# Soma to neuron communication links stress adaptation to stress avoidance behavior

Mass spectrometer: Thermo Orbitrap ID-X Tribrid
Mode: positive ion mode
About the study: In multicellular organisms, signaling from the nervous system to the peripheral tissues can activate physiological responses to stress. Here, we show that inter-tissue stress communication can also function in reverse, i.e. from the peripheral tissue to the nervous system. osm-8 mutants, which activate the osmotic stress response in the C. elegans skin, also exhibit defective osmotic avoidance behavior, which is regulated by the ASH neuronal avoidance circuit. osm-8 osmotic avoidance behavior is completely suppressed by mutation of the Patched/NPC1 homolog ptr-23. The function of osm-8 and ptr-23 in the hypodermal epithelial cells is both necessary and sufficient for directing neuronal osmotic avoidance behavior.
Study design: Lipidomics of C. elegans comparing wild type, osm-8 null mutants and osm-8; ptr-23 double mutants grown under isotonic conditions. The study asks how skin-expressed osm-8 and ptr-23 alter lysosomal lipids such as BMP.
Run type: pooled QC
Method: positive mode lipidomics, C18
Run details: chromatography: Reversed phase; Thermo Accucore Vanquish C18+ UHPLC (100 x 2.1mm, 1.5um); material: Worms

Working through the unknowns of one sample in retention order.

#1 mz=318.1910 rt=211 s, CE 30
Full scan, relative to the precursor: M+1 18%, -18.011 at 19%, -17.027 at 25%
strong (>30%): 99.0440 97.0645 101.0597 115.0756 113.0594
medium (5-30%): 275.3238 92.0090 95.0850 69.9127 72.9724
Best ion formula, uncertain: C15H28NO6+.
Assigned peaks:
95.0850 = C7H11+
97.0645 = C6H9O+
99.0440 = C5H7O2+
101.0597 = C5H9O2+
113.0594 = C6H9O2+
115.0756 = C6H11O2+

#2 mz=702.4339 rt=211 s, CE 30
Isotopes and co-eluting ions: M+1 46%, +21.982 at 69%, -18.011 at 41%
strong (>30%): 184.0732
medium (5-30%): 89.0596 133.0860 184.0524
A weak lead: PS 30:3, C36H64NO10P, [M+H]+.
Assigned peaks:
184.0732 = C5H15NO4P+

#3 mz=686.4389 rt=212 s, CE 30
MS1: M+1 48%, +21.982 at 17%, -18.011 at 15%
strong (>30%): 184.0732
Likely the lipid PS O-30:4 (C36H64NO9P, [M+H]+).
Assigned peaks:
184.0732 = C5H15NO4P+

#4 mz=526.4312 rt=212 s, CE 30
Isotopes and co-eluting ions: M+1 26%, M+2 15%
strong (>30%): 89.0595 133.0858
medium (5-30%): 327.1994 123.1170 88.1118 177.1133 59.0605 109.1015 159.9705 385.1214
C27H60NO8+; most likely C27H56O8 as [M+NH4]+. No structure assigned. Likely class: Organooxygen compounds.
Structure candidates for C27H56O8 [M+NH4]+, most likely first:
CCCCCCCCCCCCCOCCOCCOCCOCCOCCOCCOCCO, p=0.26
CCCCCCCCCCCC(C)OCCOCCOCCOCCOCCOCCOCCO (in silico), p=0.06
other, p=0.68
Assigned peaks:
109.1015 = C8H13+
123.1170 = C9H15+

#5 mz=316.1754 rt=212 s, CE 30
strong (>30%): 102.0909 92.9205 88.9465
Composition C15H26NO6+; not identified further. Another ion of the same compound would help confirm this. The spectrum may be mixed.

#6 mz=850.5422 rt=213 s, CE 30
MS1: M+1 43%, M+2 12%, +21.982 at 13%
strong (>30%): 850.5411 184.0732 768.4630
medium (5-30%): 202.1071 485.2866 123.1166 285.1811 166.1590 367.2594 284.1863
Low-mass fragments fit 166.1590 C11H20N+, 123.1166 C9H15+. Formula: undetermined. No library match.

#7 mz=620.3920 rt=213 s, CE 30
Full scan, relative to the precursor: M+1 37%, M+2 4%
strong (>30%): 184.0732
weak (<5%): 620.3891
Best ion formula, uncertain: C31H59NO9P+.
Assigned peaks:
184.0732 = C5H15NO4P+
620.3891 = C31H59NO9P+ (precursor)

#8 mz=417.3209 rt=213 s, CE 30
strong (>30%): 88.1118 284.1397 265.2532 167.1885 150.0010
Best ion formula, uncertain: C23H45O6+. Another ion of the same compound would help confirm this. Some main peaks are unassigned, so the spectrum may be mixed. The spectrum may be mixed.

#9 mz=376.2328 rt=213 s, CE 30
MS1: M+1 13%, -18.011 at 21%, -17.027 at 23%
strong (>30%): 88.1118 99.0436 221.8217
Best ion formula, uncertain: C18H34NO7+. Another ion of the same compound would help confirm this.
Assigned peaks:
88.1118 = C5H14N+
99.0436 = C5H7O2+

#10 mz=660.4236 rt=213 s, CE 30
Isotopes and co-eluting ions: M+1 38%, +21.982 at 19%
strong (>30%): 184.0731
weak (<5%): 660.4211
Likely the lipid PS O-28:3 (C34H62NO9P, [M+H]+).
Assigned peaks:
184.0731 = C5H15NO4P+
660.4211 = C34H63NO9P+ (precursor)

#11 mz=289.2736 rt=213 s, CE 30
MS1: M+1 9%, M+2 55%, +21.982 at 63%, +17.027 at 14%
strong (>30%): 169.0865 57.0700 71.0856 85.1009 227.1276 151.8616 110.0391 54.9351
Composition C17H37O3+; not identified further. This scan alone may not settle the call. Some main peaks are unassigned, so the spectrum may be mixed.

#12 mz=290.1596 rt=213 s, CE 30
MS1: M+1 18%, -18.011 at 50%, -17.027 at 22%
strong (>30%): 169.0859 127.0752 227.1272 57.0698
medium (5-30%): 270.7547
Best ion formula, uncertain: C13H24NO6+.
Assigned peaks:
57.0698 = C4H9+
127.0752 = C7H11O2+ (C6H13NO4 lost)
169.0859 = C9H13O3+ (C4H11NO3 lost)
227.1272 = C12H19O4+ (CH5NO2 lost)

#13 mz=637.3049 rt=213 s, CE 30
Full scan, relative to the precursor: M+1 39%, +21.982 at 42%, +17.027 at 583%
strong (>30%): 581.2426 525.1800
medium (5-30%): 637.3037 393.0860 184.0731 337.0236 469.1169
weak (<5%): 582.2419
Best ion formula, uncertain: C33H51O8P2+. Another ion of the same compound would help confirm this.
Assigned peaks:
184.0731 = C9H12O4+•
337.0236 = C11H15O8P2+
393.0860 = C15H23O8P2+
469.1169 = C21H27O8P2+ (C12H24 lost)
525.1800 = C25H35O8P2+ (C8H16 lost)
581.2426 = C29H43O8P2+ (C4H8 lost)
637.3037 = C33H51O8P2+ (precursor)

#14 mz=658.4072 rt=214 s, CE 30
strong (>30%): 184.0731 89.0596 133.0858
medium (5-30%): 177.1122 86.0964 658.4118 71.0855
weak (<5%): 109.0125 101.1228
A weak lead: PS O-28:4, C34H60NO9P, [M+H]+. The spectrum may be mixed.
Assigned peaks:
71.0855 = C5H11+
86.0964 = C5H12N+
109.0125 = C2H5O5+
184.0731 = C5H15NO4P+
658.4118 = C34H61NO9P+ (precursor)

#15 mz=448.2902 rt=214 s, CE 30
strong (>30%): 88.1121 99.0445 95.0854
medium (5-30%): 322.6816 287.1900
Low-mass fragments fit 95.0854 C7H11+, 88.1121 C5H14N+. Formula: undetermined. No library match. The spectrum may be mixed.

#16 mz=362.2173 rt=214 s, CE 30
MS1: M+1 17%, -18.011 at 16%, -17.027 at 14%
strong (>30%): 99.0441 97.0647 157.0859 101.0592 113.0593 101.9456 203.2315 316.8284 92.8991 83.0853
Best ion formula, uncertain: C17H32NO7+.
Structure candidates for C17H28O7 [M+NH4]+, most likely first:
[6-oxo-6-(2-prop-2-enoyloxyethoxy)hexyl] 6-hydroxyhexanoate, C=CC(=O)OCCOC(=O)CCCCCOC(=O)CCCCCO, p=0.14
other, p=0.86
Assigned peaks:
83.0853 = C6H11+
97.0647 = C6H9O+
99.0441 = C5H7O2+
101.0592 = C5H9O2+
113.0593 = C6H9O2+
157.0859 = C8H13O3+

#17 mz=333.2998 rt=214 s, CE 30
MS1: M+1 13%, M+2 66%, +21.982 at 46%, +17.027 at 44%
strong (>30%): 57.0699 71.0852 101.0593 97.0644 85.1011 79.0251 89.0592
[M+H]+ of C19H40O4; a weak lead is 2-[2-(2-tridecoxyethoxy)ethoxy]ethanol, CCCCCCCCCCCCCOCCOCCOCCO or something close to it. Likely class: Organooxygen compounds.
Structure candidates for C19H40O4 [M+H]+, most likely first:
2-[2-(2-tridecoxyethoxy)ethoxy]ethanol, CCCCCCCCCCCCCOCCOCCOCCO, p=0.60
other, p=0.40
Assigned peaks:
57.0699 = C4H9+
71.0852 = C5H11+
85.1011 = C6H13+
97.0644 = C6H9O+
101.0593 = C5H9O2+

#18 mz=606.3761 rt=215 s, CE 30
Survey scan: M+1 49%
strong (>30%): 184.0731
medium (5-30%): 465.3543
Best ion formula, uncertain: C30H57NO9P+. Likely class: Glycerophospholipids.
Assigned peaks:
184.0731 = C5H15NO4P+

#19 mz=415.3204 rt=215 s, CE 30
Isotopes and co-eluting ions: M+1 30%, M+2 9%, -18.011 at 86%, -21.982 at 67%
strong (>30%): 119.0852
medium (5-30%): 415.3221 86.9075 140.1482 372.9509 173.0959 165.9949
Best ion formula, uncertain: C27H43O3+.
Assigned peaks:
119.0852 = C9H11+
173.0959 = C12H13O+
415.3221 = C27H43O3+ (precursor)

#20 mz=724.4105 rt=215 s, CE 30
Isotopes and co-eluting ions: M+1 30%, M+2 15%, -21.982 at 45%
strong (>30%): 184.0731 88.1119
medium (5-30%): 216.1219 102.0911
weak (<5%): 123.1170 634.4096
Low-mass fragments fit 102.0911 C5H12NO+, 88.1119 C5H14N+. Formula: undetermined. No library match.

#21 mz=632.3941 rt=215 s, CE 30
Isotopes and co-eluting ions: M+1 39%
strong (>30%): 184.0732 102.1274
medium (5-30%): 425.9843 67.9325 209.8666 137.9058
Low-mass fragments fit 102.1274 C6H16N+. Candidate ion formulas, none certain: C39H54NO6+, score 0.52. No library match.

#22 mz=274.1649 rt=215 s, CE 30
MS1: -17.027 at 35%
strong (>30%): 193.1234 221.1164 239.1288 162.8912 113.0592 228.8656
Composition C13H24NO5+; not identified further. This scan alone may not settle the call.

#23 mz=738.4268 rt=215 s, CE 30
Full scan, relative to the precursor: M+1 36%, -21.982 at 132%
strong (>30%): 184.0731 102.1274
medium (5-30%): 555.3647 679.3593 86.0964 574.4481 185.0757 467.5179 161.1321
Low-mass fragments fit 161.1321 C12H17+, 102.1274 C6H16N+, 86.0964 C5H12N+. Formula: undetermined. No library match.

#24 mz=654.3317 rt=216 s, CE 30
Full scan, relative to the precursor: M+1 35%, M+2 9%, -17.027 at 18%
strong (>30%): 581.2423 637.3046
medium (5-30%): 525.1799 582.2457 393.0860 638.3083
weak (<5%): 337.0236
[M+NH4]+ of C33H50O8P2; a weak lead is CC(C)(C)c1ccc(OP2(=O)OCC3(CO2)COP(=O)(Oc2ccc(C(C)(C)C)cc2C(C)(C)C)OC3)c(C(C)(C)C)c1 or something close to it. This scan alone may not settle the call.
Structure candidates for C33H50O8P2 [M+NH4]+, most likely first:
CC(C)(C)c1ccc(OP2(=O)OCC3(CO2)COP(=O)(Oc2ccc(C(C)(C)C)cc2C(C)(C)C)OC3)c(C(C)(C)C)c1, p=0.36
CC(C)(C)c1cccc(C(C)(C)C)c1OP1(=O)OCC2(CO1)COP(=O)(Oc1c(C(C)(C)C)cccc1C(C)(C)C)OC2 (in silico), p=0.05
other, p=0.59
Assigned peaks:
337.0236 = C11H15O8P2+
393.0860 = C15H23O8P2+
525.1799 = C25H35O8P2+ (C8H19N lost)
581.2423 = C29H43O8P2+ (C4H11N lost)
637.3046 = C33H51O8P2+ (NH3 lost)

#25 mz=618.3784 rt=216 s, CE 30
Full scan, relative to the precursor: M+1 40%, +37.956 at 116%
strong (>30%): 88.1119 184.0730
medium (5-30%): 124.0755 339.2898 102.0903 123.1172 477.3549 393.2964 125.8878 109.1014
Best ion formula, uncertain: C31H57NO9P+. This scan alone may not settle the call.
Assigned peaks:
88.1119 = C5H14N+
102.0903 = C5H12NO+
109.1014 = C8H13+
123.1172 = C9H15+
124.0755 = C7H10NO+
184.0730 = C5H15NO4P+

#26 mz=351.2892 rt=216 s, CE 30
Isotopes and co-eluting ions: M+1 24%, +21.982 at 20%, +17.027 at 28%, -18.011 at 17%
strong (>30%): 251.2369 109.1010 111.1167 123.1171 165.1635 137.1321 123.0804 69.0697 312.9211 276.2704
Best ion formula, uncertain: C22H39O3+.
Structure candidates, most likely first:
3-[(E)-octadec-1-enyl]oxolane-2,5-dione, CCCCCCCCCCCCCCCCC=CC1CC(=O)OC1=O as [M+H]+, p=0.38
CC(=CC(C)(O)C(C)CCCC1(C)OCC(=CCO)CCC1O)C(C)C as [M+H-H2O]+, p=0.05
other, p=0.57
Assigned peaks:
69.0697 = C5H9+
109.1010 = C8H13+
111.1167 = C8H15+
123.0804 = C8H11O+
123.1171 = C9H15+
137.1321 = C10H17+
165.1635 = C12H21+ (C10H18O3 lost)
251.2369 = C17H31O+ (C5H8O2 lost)

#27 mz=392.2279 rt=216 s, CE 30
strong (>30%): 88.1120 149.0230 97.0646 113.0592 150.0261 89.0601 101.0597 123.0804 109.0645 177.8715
Best ion formula, uncertain: C18H34NO8+. This scan alone may not settle the call. The spectrum may be mixed.
Assigned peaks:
88.1120 = C5H14N+
89.0601 = C4H9O2+
97.0646 = C6H9O+
101.0597 = C5H9O2+
109.0645 = C7H9O+
113.0592 = C6H9O2+
123.0804 = C8H11O+
149.0230 = C8H5O3+

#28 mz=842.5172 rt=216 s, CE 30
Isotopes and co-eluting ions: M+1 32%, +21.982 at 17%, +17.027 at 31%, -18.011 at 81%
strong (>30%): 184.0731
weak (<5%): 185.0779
Best ion formula, uncertain: C44H77NO12P+.
Structure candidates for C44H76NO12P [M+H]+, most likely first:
CCCCCC(O)C=CC1C(O)CC(O)C1CC=CCC(=O)OCC(COP(=O)([O-])OCC[N+](C)(C)C)OC(=O)CCCCCCCCc1oc(CCC)c(C)c1C, p=0.13
CCCCCC(O)C=CC1C(O)CC(O)C1CC=CCC(=O)OC(COC(=O)CCCCCCCCc1oc(CCC)c(C)c1C)COP(=O)([O-])OCC[N+](C)(C)C, p=0.11
other, p=0.76
Assigned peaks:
184.0731 = C5H15NO4P+

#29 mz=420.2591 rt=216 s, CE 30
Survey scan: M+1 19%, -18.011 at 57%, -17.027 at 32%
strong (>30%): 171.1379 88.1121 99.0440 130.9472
Best ion formula, uncertain: C20H38NO8+.
Assigned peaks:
88.1121 = C5H14N+
99.0440 = C5H7O2+
171.1379 = C10H19O2+

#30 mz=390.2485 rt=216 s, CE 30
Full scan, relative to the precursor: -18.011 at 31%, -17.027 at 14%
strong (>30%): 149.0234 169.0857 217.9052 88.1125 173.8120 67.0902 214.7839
Best ion formula, uncertain: C19H36NO7+. This scan alone may not settle the call.
Assigned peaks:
88.1125 = C5H14N+
149.0234 = C8H5O3+
169.0857 = C9H13O3+

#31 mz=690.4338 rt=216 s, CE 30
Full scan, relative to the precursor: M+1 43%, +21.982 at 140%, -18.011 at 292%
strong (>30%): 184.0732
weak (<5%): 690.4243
A weak lead: PS 29:2, C35H64NO10P, [M+H]+.
Assigned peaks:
184.0732 = C5H15NO4P+

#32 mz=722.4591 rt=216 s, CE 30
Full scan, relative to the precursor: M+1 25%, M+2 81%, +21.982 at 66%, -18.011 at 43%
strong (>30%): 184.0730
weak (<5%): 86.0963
A weak lead: PC 28:2;O3, C36H68NO11P, [M+H]+.
Assigned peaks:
86.0963 = C5H12N+
184.0730 = C5H15NO4P+

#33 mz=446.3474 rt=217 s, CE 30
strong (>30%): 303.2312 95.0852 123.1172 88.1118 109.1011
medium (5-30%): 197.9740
Best ion formula, uncertain: C24H48NO6+. Another ion of the same compound would help confirm this. The spectrum may be mixed.
Assigned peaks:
88.1118 = C5H14N+
95.0852 = C7H11+
109.1011 = C8H13+
123.1172 = C9H15+

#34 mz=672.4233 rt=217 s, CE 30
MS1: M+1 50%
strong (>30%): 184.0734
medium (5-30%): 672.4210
C35H63NO9P+; most likely C35H62NO9P as [M+H]+. No structure assigned. Likely class: Glycerophospholipids.
Assigned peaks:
184.0734 = C5H15NO4P+
672.4210 = C35H63NO9P+ (precursor)
